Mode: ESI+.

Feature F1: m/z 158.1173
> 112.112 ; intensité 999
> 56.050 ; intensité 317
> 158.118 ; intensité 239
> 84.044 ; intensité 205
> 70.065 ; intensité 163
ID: C8H16NO2+; most likely C8H15NO2 as [M+H]+. No structure assigned. RT = 1190 s CE 50.
Peak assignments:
  56.050 = C3H6N+
  70.065 = C4H8N+
  84.044 = C4H6NO+
  112.112 = C7H14N+
  158.118 = C8H16NO2+ precursor

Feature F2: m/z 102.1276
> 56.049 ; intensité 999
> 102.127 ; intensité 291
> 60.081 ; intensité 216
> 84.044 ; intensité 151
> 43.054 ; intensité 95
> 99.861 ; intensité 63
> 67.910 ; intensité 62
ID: C6H16N+; most likely C6H15N as [M+H]+. No structure assigned. The spectrum may be mixed. RT = 1190 s CE 50.

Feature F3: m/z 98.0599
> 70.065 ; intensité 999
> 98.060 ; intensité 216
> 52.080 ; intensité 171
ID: Ion formula C5H8NO+; adduct and structure open. A better scan would help confirm this. RT = 1190 s CE 50.
Peak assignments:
  70.065 = C4H8N+
  98.060 = C5H8NO+ precursor
Candidates, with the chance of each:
  Proline, O=C(O)C1CCCN1 as [M+H-H2O]+: 9%
  3-prop-2-enylaziridin-2-one, C=CCC1NC1=O as [M+H]+: 4%
  not listed: 87%

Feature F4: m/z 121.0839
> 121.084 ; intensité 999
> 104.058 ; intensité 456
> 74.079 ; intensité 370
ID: Ion formula C8H10N+; adduct and structure open. The selected precursor is its M+1 isotope peak. The spectrum may be mixed. RT = 1190 s CE 50.

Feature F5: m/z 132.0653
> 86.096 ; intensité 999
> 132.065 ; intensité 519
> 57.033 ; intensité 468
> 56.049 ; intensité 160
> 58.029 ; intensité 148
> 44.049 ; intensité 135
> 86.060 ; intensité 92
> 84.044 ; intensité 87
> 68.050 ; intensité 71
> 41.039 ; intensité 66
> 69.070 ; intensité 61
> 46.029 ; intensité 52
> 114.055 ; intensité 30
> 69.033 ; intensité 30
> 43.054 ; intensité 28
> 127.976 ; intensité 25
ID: Ion formula C5H10NO3+; adduct and structure open. The spectrum may be mixed. RT = 1190 s CE 50.

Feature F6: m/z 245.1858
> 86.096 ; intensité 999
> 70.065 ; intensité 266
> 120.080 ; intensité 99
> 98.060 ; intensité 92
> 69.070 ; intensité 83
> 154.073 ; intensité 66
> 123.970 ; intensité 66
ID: Tentatively H-Leu-Ile-OH, CCC(C)C(NC(=O)C(N)CC(C)C)C(=O)O or a related isomer (C12H24N2O3, [M+H]+). Class: Carboxylic acids and derivatives. RT = 1190 s CE 50.
Peak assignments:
  69.070 = C5H9+
  70.065 = C4H8N+
  86.096 = C5H12N+
  98.060 = C5H8NO+
  120.080 = C8H10N+

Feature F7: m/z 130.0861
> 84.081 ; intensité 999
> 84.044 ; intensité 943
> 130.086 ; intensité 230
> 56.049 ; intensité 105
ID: Tentatively Pipecolic acid, O=C(O)C1CCCCN1 (C6H11NO2, [M+H]+). The spectrum may be mixed. RT = 1191 s CE 50.
Peak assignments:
  56.049 = C3H6N+
  84.044 = C4H6NO+
  84.081 = C5H10N+
  130.086 = C6H12NO2+ precursor
Candidates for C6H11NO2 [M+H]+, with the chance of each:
  Pipecolic acid, O=C(O)C1CCCCN1: 70%
  not listed: 30%

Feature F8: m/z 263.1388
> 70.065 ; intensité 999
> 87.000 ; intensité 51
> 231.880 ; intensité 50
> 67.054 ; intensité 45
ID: Tentative composition C14H19N2O3+. RT = 1191 s CE 50.
Peak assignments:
  67.054 = C5H7+
  70.065 = C4H8N+

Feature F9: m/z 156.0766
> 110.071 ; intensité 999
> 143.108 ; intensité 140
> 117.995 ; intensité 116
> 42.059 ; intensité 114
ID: C6H10N3O2+; most likely C6H9N3O2 as [M+H]+. No structure assigned. RT = 1191 s CE 50.
Peak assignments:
  110.071 = C5H8N3+
Candidates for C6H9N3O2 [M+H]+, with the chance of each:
  histidine, NC(Cc1c[nH]cn1)C(=O)O: 37%
  not listed: 63%

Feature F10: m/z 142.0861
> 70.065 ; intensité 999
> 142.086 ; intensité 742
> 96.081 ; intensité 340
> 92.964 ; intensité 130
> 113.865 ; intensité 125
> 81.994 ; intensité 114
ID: C7H12NO2+; most likely C7H11NO2 as [M+H]+. No structure assigned. RT = 1191 s CE 50.
Peak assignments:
  70.065 = C4H8N+
  96.081 = C6H10N+
  142.086 = C7H12NO2+ precursor

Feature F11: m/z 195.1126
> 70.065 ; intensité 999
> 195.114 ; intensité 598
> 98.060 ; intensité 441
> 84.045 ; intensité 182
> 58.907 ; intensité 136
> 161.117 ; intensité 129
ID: C10H15N2O2+; most likely C10H14N2O2 as [M+H]+. No structure assigned. RT = 1191 s CE 50.
Peak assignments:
  70.065 = C4H8N+
  84.045 = C4H6NO+
  98.060 = C5H8NO+
  195.114 = C10H15N2O2+ precursor
Candidates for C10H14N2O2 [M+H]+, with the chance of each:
  O=C1C2CCCN2C(=O)C2CCCN12: 40%
  not listed: 60%

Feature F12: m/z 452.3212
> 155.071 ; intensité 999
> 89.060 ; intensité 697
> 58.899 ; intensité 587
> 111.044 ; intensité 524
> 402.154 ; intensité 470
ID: Tentatively Bis[2-(2-butoxyethoxy)ethyl] hexandioate, CCCCOCCOCCOC(=O)CCCCC(=O)OCCOCCOCCCC or a related isomer (C22H42O8, [M+NH4]+). RT = 1192 s CE 50.
Peak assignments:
  89.060 = C4H9O2+
  111.044 = C6H7O2+
  155.071 = C8H11O3+
Candidates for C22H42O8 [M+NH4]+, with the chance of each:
  CCCCCCCCCCCC(=O)OCC(O)C1OCC(OCCO)C1OCCO: 30%
  Bis[2-(2-butoxyethoxy)ethyl] hexandioate, CCCCOCCOCCOC(=O)CCCCC(=O)OCCOCCOCCCC: 5%
  not listed: 65%

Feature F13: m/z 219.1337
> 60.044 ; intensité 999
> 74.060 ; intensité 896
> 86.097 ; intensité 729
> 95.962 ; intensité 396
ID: Tentatively Serylleucine, CC(C)CC(NC(=O)C(N)CO)C(=O)O or a related isomer (C9H18N2O4, [M+H]+). Class: Carboxylic acids and derivatives. RT = 1192 s CE 50.
Peak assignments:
  60.044 = C2H6NO+
  74.060 = C3H8NO+
  86.097 = C5H12N+
Candidates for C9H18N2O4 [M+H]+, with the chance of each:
  Serylleucine, CC(C)CC(NC(=O)C(N)CO)C(=O)O: 59%
  Ser-Ile, CCC(C)C(NC(=O)C(N)CO)C(=O)O: 4%
  not listed: 37%

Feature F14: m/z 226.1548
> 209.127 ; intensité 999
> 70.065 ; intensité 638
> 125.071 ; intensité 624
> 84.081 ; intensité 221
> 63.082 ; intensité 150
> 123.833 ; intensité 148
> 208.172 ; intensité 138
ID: C11H20N3O2+; most likely C11H19N3O2 as [M+H]+. No structure assigned. RT = 1192 s CE 50.
Peak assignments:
  70.065 = C4H8N+
  84.081 = C5H10N+
  125.071 = C6H9N2O+
  209.127 = C11H17N2O2+
Candidates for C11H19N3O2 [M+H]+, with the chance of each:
  NCCCCC1NC(=O)C2CCCN2C1=O: 30%
  not listed: 70%

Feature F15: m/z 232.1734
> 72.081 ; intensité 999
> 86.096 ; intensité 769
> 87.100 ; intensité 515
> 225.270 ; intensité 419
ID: Tentatively ValylIsoleucine, CCC(C)C(NC(=O)C(N)C(C)C)C(=O)O or a related isomer (C11H22N2O3, [M+H]+). The selected precursor is its M+1 isotope peak. RT = 1192 s CE 50.

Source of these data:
Sample origin: Escherichia coli
Acquired on: Thermo Orbitrap Exploris 240
Strain: clinical isolate
Time: 2 h
Treatment: untreated growth control
Material: culture supernatant
Sample: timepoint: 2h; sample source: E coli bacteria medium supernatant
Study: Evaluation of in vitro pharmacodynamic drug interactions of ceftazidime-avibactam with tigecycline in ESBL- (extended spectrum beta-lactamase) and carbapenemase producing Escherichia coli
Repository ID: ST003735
